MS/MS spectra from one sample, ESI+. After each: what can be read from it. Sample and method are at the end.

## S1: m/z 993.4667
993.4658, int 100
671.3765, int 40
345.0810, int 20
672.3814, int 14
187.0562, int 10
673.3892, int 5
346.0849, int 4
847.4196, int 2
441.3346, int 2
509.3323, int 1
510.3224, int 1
[M+Na]+ of C48H74O20; a weak lead is Amaranthussaponin II, CC1OC(OC2C(O)C(OC3C(O)CC4(C)C(CCC5(C)C4CC=C4C6CC(C)(C)CCC6(C(=O)OC6OC(CO)C(O)C(O)C6O)CCC45C)C3(C)C=O)OC(C(=O)O)C2O)C(O)C(O)C1O or something close to it. Likely class: Prenol lipids. Estimated probability 0.65. RT = 5.2 min.
Annotated peaks: m/z 345.0810 C14H17O10+; m/z 441.3346 C27H46NaO3+; m/z 671.3765 C36H56NaO10+; m/z 993.4658 precursor
Ranked candidates for C48H74O20 [M+Na]+: Amaranthussaponin II, CC1OC(OC2C(O)C(OC3C(O)CC4(C)C(CCC5(C)C4CC=C4C6CC(C)(C)CCC6(C(=O)OC6OC(CO)C(O)C(O)C6O)CCC45C)C3(C)C=O)OC(C(=O)O)C2O)C(O)C(O)C1O: 0.65; CC1OC(OC2C(C(=O)O)OC(OC3C(O)CC4(C)C(CCC5(C)C4CC=C4C6CC(C)(C)CCC6(C(=O)OC6OC(CO)C(O)C(O)C6O)CCC45C)C3(C)C=O)C(O)C2O)C(O)C(O)C1O (in silico): 0.03; other: 0.32

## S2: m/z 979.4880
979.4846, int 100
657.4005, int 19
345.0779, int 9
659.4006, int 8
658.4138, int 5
Likely formula C48H76O19 ([M+Na]+, ion C48H76NaO19+). Estimated probability 0.78. RT = 5.4 min.
Annotated peaks: m/z 657.4005 C38H57O9+; m/z 979.4846 precursor
Ranked candidates for C48H76O19 [M+Na]+: CC1OC(OC2C(O)C(OC3C(O)CC4(C)C(CCC5(C)C4CC=C4C6CC(C)(C)CCC6(C(=O)OC6OC(CO)C(O)C(O)C6O)CCC45C)C3(C)C)OC(C(=O)O)C2O)C(O)C(O)C1O: 0.16; CC1OC(OC2C(O)C(OC3CCC4(C)C(CCC5(C)C4CC=C4C6CC(C)(C)CCC6(C(=O)OC6OC(CO)C(O)C(O)C6O)CCC45C)C3(C)CO)OC(C(=O)O)C2O)C(O)C(O)C1O: 0.13; CC1OC(OC2C(O)C(OC3CCC4(C)C(CCC5(C)C4CC=C4C6CC(C)(C)CCC6(C(=O)OC6OC(CO)C(O)C(O)C6O)C(O)CC45C)C3(C)C)OC(C(=O)O)C2O)C(O)C(O)C1O: 0.10; CC1OC(OC(=O)C23CCC(C)(C)CC2C2=CCC4C5(C)CCC(OC6OC(CO)C(O)C(O)C6O)C(C)(CO)C5CCC4(C)C2(C)CC3)C(O)C(OC2OC(C(=O)O)C(O)C(O)C2O)C1O (in silico): 0.06; CC1OC(OC2C(OC3CCC4(C)C(CCC5(C)C4CC=C4C6CC(C)(C)CCC6(C(=O)O)CCC45C)C3(C)CO)OC(CO)C(O)C2O)C(O)C(OC2OC(C(=O)O)C(O)C(O)C2O)C1O (in silico): 0.05; other: 0.50

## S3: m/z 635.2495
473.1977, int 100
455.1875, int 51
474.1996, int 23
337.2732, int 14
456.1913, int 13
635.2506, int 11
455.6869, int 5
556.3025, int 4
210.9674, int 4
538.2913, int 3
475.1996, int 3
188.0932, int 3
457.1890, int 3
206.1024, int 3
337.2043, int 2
Neutral losses: C6H10O5 to 473.1977, C6H12O6 to 455.1875. RT = 6.7 min

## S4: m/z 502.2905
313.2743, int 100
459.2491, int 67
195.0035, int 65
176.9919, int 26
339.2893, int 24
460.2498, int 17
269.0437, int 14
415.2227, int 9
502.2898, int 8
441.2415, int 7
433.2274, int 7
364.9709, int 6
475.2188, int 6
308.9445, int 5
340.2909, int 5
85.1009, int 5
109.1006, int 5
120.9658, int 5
Likely formula C23H46NO7P ([M+Na]+, ion C23H46NNaO7P+). Likely class: Glycerophospholipids. Estimated probability 0.92. RT = 7.2 min.
Annotated peaks: m/z 85.1009 C6H13+; m/z 109.1006 C8H13+; m/z 176.9919 C3H7NaO5P+; m/z 195.0035 C3H9NaO6P+; m/z 313.2743 C19H37O3+; m/z 339.2893 C21H39O3+; m/z 415.2227 C19H37NaO6P+; m/z 459.2491 C21H41NaO7P+; m/z 502.2898 precursor

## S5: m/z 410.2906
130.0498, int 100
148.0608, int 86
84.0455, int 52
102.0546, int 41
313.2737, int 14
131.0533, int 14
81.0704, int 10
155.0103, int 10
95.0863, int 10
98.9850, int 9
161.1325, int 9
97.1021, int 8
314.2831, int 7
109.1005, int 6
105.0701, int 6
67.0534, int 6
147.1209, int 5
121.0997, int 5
Likely formula C23H39NO5 ([M+H]+, ion C23H40NO5+). Likely class: Carboxylic acids and derivatives. Estimated probability 0.96. RT = 7.5 min.
Annotated peaks: m/z 67.0534 C5H7+; m/z 81.0704 C6H9+; m/z 95.0863 C7H11+; m/z 97.1021 C7H13+; m/z 102.0546 C4H8NO2+; m/z 105.0701 C8H9+; m/z 109.1005 C8H13+; m/z 130.0498 C5H8NO3+; m/z 148.0608 C5H10NO4+; m/z 161.1325 C12H17+; m/z 313.2737 C19H37O3+; m/z 314.2831 C22H36N+

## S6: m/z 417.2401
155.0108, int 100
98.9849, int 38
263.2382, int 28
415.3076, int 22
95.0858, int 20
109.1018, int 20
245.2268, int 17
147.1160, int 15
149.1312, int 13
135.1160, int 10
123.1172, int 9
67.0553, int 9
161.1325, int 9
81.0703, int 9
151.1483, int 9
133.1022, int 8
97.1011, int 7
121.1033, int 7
Best ion formula, uncertain: C21H38O6P+. Estimated probability 0.64. RT = 7.6 min.
Annotated peaks: m/z 81.0703 C6H9+; m/z 95.0858 C7H11+; m/z 97.1011 C7H13+; m/z 98.9849 H4O4P+; m/z 109.1018 C8H13+; m/z 123.1172 C9H15+; m/z 133.1022 C10H13+; m/z 135.1160 C10H15+; m/z 147.1160 C11H15+; m/z 151.1483 C11H19+; m/z 155.0108 C3H8O5P+; m/z 161.1325 C12H17+; m/z 245.2268 C18H29+; m/z 263.2382 C18H31O+
Ranked candidates for C21H37O6P [M+H]+: CPA(18:2(9Z,12Z)/0:0), CCCCCC=CCC=CCCCCCCCC(=O)OCC1COP(=O)(O)O1: 0.43; other: 0.57

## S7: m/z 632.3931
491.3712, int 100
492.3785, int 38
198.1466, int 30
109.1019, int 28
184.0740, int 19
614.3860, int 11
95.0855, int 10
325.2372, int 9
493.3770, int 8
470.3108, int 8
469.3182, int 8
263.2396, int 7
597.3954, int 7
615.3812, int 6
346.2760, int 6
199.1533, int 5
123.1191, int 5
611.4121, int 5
Ion formula C32H59NO9P+; adduct and structure open. RT = 7.8 min

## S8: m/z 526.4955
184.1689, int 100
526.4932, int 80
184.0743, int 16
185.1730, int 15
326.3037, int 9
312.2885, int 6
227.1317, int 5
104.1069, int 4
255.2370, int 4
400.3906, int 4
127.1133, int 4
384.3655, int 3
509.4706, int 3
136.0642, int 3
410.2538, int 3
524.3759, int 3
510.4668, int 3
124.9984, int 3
Best ion formula, uncertain: C31H64N3O3+. A better scan would help confirm this. Estimated probability 0.69. RT = 7.9 min.
Annotated peaks: m/z 104.1069 C5H14NO+; m/z 184.1689 C11H22NO+; m/z 526.4932 precursor

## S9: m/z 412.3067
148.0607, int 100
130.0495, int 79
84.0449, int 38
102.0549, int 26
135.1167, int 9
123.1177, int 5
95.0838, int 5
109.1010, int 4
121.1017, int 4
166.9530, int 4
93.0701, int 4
Tentatively the lipid FA 18:1 amide of glutamic acid (C23H41NO5, [M+H]+). Estimated probability 0.52. RT = 7.9 min.
Annotated peaks: m/z 84.0449 C4H6NO+; m/z 102.0549 C4H8NO2+; m/z 109.1010 C8H13+; m/z 121.1017 C9H13+; m/z 123.1177 C9H15+; m/z 130.0495 C5H8NO3+; m/z 135.1167 C10H15+; m/z 148.0607 C5H10NO4+

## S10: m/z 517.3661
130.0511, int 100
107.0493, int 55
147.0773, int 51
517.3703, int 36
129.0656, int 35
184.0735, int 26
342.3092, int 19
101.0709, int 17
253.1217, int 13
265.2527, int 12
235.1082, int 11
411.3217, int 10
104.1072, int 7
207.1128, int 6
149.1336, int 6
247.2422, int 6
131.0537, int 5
Low-mass fragments fit 129.0656 C5H9N2O2+, 107.0493 C7H7O+, 104.1072 C5H14NO+, 101.0709 C4H9N2O+. RT = 7.9 min

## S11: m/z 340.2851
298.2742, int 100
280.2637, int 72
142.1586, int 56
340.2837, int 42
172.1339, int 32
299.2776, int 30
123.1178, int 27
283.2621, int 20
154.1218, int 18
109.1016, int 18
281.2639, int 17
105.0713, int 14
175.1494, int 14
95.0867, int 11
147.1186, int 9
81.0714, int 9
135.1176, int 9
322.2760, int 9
Neutral losses: C2H2O to 298.2742, C2H4O2 to 280.2637. Tentative formulas, best first: C20H38NO3+ 0.93. The first would be C20H37NO3 as [M+H]+. Under C20H38NO3+: peaks explained: 298.2742 C18H36NO2+, 280.2637 C18H34NO+, 172.1339 C9H18NO2+, 154.1218 C9H16NO+, 142.1586 C9H20N+, 135.1176 C10H15+, 123.1178 C9H15+, 109.1016 C8H13+. RT = 8.0 min

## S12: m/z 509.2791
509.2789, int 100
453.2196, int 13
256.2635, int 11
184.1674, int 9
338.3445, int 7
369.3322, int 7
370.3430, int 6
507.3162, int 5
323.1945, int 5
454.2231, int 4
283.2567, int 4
Best ion formula, uncertain: C29H43NaO4P+. Another ion of the same compound would help confirm this. RT = 8.3 min

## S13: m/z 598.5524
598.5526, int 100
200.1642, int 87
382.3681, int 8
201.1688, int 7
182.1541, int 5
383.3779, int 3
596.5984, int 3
Best ion formula, uncertain: C35H72N3O4+. Estimated probability 0.50. RT = 8.8 min.
Annotated peaks: m/z 182.1541 C11H20NO+; m/z 200.1642 C11H22NO2+; m/z 382.3681 C24H48NO2+; m/z 598.5526 precursor

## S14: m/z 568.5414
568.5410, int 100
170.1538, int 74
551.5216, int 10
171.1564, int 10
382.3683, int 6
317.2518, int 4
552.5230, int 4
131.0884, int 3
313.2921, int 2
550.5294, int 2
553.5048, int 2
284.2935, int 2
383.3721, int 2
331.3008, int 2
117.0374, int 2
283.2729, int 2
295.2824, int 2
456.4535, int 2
Low-mass fragments fit 170.1538 C10H20NO+. Tentative formulas, best first: C34H70N3O3+ 0.23. RT = 9.0 min

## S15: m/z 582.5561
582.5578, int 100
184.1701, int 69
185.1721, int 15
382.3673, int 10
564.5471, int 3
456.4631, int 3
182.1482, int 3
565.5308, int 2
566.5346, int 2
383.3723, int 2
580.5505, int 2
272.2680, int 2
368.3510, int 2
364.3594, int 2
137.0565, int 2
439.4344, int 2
Tentative formulas, best first: C35H72N3O3+ 0.73. The first would be C35H71N3O3 as [M+H]+. Under C35H72N3O3+: main product ions: 564.5471 C35H70N3O2+, 382.3673 C24H48NO2+, 184.1701 C11H22NO+. RT = 9.3 min

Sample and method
Source given for the study: food metagenome
Mass spectrometer: maXis
Preparation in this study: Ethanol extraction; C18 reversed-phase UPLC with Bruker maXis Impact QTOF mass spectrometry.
Sample metadata: material: food; method: C18 RP-UPLC, Bruker maXis Impact QTOF; extract: ethanol
Title: ONR - Human Diet - QTOF
